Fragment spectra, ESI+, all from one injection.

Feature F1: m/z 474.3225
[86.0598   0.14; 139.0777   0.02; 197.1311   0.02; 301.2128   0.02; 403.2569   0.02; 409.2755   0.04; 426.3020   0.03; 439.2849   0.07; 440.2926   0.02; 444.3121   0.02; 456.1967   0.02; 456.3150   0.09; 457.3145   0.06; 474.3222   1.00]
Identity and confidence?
Best ion formula, uncertain: C28H44NO5+. This scan alone may not settle the call. tR 4.5 min.

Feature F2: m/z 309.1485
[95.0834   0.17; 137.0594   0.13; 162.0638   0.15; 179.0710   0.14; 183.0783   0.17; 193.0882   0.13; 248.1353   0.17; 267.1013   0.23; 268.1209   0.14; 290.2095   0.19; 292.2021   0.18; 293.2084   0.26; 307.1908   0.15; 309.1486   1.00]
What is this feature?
Composition C20H21O3+; not identified further. This scan alone may not settle the call. Some main peaks are unassigned, so the spectrum may be mixed. tR 4.5 min.

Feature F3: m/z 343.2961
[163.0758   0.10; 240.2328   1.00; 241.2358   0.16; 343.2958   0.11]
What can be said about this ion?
Composition C19H39N2O3+; not identified further. This scan alone may not settle the call. tR 4.5 min.

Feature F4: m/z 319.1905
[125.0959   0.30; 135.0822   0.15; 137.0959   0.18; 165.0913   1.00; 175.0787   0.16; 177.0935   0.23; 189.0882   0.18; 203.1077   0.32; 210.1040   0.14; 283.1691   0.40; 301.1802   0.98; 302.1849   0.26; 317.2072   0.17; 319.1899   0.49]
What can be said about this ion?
Composition C19H27O4+; not identified further. tR 4.5 min.

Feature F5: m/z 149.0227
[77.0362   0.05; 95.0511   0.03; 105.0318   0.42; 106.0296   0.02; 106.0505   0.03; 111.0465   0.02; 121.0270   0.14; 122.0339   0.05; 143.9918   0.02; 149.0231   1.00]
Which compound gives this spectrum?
Composition C8H5O3+; not identified further. This scan alone may not settle the call. tR 4.5 min.

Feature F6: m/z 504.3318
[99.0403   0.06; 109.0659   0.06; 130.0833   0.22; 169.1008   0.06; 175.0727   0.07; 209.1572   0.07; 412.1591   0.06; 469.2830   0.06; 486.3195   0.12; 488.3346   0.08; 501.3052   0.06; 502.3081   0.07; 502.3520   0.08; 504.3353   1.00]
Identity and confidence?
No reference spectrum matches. No formula scored well. Losses from the precursor: H2O to 486.3195. By mass alone: 169.1008 C13H13+. tR 4.5 min.

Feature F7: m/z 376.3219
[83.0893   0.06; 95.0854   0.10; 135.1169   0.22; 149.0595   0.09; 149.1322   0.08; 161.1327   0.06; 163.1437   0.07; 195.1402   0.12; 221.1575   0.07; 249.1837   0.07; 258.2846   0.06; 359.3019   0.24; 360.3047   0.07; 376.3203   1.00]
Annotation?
Composition C24H42NO2+; not identified further. This scan alone may not settle the call. tR 4.6 min.

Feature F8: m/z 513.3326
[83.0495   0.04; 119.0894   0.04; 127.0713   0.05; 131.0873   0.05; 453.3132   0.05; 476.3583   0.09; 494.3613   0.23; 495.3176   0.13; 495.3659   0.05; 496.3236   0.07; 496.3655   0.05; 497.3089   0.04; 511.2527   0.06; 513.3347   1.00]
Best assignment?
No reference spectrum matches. No formula scored well. tR 4.6 min.

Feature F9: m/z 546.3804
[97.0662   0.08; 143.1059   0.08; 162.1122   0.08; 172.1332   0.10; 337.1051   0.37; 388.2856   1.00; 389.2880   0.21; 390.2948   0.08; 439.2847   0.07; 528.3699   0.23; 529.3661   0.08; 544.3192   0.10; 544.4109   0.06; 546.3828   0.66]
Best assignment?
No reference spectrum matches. No formula scored well. By mass alone: 162.1122 C7H16NO3+, 143.1059 C8H15O2+. tR 4.6 min.

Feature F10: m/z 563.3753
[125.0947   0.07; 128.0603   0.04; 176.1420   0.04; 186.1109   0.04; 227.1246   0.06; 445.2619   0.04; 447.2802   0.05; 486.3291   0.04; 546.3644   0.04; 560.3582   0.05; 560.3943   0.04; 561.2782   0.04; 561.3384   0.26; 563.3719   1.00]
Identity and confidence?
Best ion formula, uncertain: C27H56NaO10+. Another ion of the same compound would help confirm this. tR 4.6 min.

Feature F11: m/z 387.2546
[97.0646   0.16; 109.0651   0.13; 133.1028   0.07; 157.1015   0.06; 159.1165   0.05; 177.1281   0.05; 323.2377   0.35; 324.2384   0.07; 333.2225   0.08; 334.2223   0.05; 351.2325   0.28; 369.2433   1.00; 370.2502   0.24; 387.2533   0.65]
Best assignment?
Composition C24H35O4+; not identified further. This scan alone may not settle the call. tR 4.6 min.

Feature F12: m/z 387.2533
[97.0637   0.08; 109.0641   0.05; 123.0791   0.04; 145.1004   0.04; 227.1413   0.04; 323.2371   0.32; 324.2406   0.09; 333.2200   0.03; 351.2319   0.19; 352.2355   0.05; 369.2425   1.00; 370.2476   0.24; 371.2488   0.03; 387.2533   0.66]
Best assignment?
Composition C24H35O4+; not identified further. tR 4.6 min.

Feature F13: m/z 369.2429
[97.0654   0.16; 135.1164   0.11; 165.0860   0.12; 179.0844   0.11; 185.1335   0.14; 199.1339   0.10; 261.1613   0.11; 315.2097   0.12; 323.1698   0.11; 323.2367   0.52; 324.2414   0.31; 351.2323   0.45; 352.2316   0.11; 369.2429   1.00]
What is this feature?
Best ion formula, uncertain: C24H33O3+. tR 4.6 min.

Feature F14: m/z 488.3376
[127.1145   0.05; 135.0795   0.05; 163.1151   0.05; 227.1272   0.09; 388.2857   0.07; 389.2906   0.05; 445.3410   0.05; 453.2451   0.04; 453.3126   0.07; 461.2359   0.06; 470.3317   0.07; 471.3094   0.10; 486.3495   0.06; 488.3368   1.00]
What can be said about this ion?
Best ion formula, uncertain: C29H46NO5+. tR 4.6 min.

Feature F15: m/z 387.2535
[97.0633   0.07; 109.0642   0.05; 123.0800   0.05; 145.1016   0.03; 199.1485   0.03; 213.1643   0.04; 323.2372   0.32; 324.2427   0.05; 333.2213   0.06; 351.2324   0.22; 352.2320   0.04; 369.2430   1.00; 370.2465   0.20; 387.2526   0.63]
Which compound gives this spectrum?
Composition C24H35O4+; not identified further. This scan alone may not settle the call. tR 4.6 min.

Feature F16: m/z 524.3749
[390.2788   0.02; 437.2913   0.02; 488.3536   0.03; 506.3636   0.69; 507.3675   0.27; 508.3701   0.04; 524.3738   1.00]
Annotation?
Best ion formula, uncertain: C33H50NO4+. This scan alone may not settle the call. tR 4.6 min.

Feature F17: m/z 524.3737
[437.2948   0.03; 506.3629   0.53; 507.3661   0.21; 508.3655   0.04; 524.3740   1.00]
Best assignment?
Best ion formula, uncertain: C33H50NO4+. This scan alone may not settle the call. tR 4.6 min.

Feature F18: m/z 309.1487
[107.0491   0.06 C7H7O+; 133.0649   0.05 C9H9O+ (C11H12O2 lost); 137.0592   0.09 C8H9O2+ (C12H12O lost); 147.0432   0.07 C9H7O2+ (C11H14O lost); 161.0598   0.08 C10H9O2+ (C10H12O lost); 162.0678   0.12 C10H10O2+•; 163.0731   0.05; 207.0794   0.04 C15H11O+ (C5H10O2 lost); 229.0851   0.06 C14H13O3+ (C6H8 lost); 235.0746   0.10 C16H11O2+ (C4H10O lost); 255.1032   0.05; 267.1017   0.08; 277.1203   0.05 C19H17O2+ (CH4O lost); 309.1482   1.00 C20H21O3+ precursor]
What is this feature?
Best ion formula, uncertain: C20H21O3+. tR 4.7 min.

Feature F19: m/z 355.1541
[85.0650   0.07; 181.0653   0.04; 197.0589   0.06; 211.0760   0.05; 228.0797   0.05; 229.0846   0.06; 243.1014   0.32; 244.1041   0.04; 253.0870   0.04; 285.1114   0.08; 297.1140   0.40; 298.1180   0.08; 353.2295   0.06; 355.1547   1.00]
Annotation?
Best ion formula, uncertain: C21H23O5+. This scan alone may not settle the call. tR 4.7 min.

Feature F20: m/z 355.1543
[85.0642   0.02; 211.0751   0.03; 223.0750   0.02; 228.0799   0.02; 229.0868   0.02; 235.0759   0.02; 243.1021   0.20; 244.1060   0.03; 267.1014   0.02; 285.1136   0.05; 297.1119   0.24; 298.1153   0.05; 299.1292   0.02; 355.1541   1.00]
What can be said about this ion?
Best ion formula, uncertain: C21H23O5+. This scan alone may not settle the call. tR 4.7 min.

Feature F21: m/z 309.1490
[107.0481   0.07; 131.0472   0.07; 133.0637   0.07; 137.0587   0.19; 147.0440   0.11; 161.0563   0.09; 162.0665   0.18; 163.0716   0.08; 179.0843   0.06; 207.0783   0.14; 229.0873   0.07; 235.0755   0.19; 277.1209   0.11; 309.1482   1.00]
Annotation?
Best ion formula, uncertain: C20H21O3+. tR 4.7 min.

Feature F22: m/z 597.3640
[126.0910   0.05 C7H12NO+; 166.1218   0.04 C10H16NO+; 180.1018   1.00 C10H14NO2+; 181.1044   0.16; 305.1862   0.48; 306.1887   0.17; 379.2076   0.06; 470.2781   0.05 C30H36N3O2+ (C3H13NO4 lost); 594.3438   0.05; 594.4133   0.08; 595.3082   0.08; 595.3505   0.14; 595.4197   0.08; 597.3628   0.25 C33H49N4O6+ precursor]
Which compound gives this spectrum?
Tentatively Stercobilinogen, CCC1C(=O)NC(Cc2[nH]c(Cc3[nH]c(CC4NC(=O)C(C)C4CC)c(C)c3CCC(=O)O)c(CCC(=O)O)c2C)C1C (C33H48N4O6, [M+H]+). Class: Tetrapyrroles and derivatives. tR 4.7 min.
Candidates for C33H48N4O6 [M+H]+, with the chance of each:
- Stercobilinogen, CCC1C(=O)NC(Cc2[nH]c(Cc3[nH]c(CC4NC(=O)C(C)C4CC)c(C)c3CCC(=O)O)c(CCC(=O)O)c2C)C1C: 0.69
- none of these: 0.31

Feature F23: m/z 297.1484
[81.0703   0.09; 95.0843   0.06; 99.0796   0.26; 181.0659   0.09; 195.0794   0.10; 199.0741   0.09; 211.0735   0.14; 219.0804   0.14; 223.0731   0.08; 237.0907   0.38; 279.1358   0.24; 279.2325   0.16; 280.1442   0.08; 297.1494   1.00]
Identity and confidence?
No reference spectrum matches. Formula candidates: C19H21O3+ (37% of fragment height). Under C19H21O3+: fragments: 237.0907 C16H13O2+, 219.0804 C16H11O+, 199.0741 C13H11O2+, 195.0794 C14H11O+, 99.0796 C6H11O+, 95.0843 C7H11+, 81.0703 C6H9+. Losses from the precursor: H2O to 279.1358. tR 4.7 min.

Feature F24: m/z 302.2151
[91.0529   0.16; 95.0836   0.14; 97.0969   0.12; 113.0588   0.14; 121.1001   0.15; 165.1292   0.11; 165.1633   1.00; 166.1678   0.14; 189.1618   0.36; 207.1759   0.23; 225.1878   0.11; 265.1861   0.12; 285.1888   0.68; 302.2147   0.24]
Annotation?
Composition C16H32NO2S+; not identified further. This scan alone may not settle the call. tR 4.7 min.

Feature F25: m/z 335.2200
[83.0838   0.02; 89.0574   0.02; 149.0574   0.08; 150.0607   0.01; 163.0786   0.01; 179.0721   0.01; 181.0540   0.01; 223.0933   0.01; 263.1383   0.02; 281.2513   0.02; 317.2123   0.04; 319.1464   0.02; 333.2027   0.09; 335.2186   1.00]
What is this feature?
Best ion formula, uncertain: C18H32NaO4+. This scan alone may not settle the call. tR 4.7 min.

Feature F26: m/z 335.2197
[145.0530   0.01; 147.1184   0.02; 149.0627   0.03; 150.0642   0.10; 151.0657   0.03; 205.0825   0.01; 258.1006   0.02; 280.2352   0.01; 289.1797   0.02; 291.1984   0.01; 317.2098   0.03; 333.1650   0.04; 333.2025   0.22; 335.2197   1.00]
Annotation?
Best ion formula, uncertain: C18H32NaO4+. tR 4.7 min.

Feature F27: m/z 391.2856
[145.1008   0.16 C11H13+; 147.1155   0.13 C11H15+; 161.1321   0.19 C12H17+; 213.1635   0.12 C16H21+ (C8H18O4 lost); 215.1791   0.19 C16H23+ (C8H16O4 lost); 309.2553   0.36 C23H33+ (CH6O4 lost); 327.2675   0.51 C23H35O+ (CH2O2 + H2O lost); 328.2724   0.12; 337.2516   0.25 C24H33O+ (3 H2O lost); 355.2640   0.83; 356.2647   0.15; 373.2733   1.00 C24H37O3+ (H2O lost); 374.2773   0.22; 391.2859   0.33 C24H39O4+ precursor]
What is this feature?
Tentatively 12-Ketolithocholic acid, CC(CCC(=O)O)C1CCC2C3CCC4CC(O)CCC4(C)C3CC(=O)C12C (C24H38O4, [M+H]+). Class: Steroids and steroid derivatives. tR 4.7 min.
Candidates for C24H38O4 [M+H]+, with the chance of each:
- 12-Ketolithocholic acid, CC(CCC(=O)O)C1CCC2C3CCC4CC(O)CCC4(C)C3CC(=O)C12C: 0.58
- CC(CCC(=O)O)C1CCC2C3CCC4CCCCC4(C)C3C(=O)C(O)C12C: 0.07
- 3beta-Hydroxy-11-oxo-5beta-cholan-24-oic Acid, CC(CCC(=O)O)C1CCC2C3CCC4CC(O)CCC4(C)C3C(=O)CC12C: 0.04
- 3a,7k-chenodeoxy-cholic-acid, CC(CCC(=O)O)C1CCC2C3C(=O)CC4CC(O)CCC4(C)C3CCC12C: 0.04
- 7beta-Hydroxy-12-oxo-5beta-cholan-24-oic Acid, CC(CCC(=O)O)C1CCC2C3C(O)CC4CCCCC4(C)C3CC(=O)C12C: 0.04
- none of these: 0.23

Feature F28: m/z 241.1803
[81.0689   0.04 C6H9+ (C8H16O3 lost); 93.0664   0.02; 107.0870   0.03; 109.1027   0.02; 111.0409   0.03; 121.1022   0.04; 123.1171   0.04 C9H15+ (C5H10O3 lost); 141.1269   0.23 C9H17O+ (C5H8O2 lost); 142.1326   0.03; 163.1462   0.03; 164.0736   0.02; 181.1582   0.13 C12H21O+ (C2H4O2 lost); 223.1677   0.02 C14H23O2+ (H2O lost); 241.1799   1.00 C14H25O3+ precursor]
What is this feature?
Composition C14H25O3+; not identified further. This scan alone may not settle the call. tR 4.7 min.

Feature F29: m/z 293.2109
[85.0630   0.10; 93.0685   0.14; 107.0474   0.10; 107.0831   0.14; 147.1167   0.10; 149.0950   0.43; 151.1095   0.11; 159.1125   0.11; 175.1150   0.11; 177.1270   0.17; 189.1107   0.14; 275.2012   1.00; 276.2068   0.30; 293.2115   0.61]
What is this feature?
Composition C18H29O3+; not identified further. tR 4.7 min.

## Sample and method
Organism or sample type: Homo sapiens
Acquired on: maXis
Preparation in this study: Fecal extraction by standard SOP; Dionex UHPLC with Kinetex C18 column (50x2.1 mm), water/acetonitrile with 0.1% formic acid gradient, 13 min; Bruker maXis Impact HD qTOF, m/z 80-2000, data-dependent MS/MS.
Material: feces
Study: Danone fermentation study
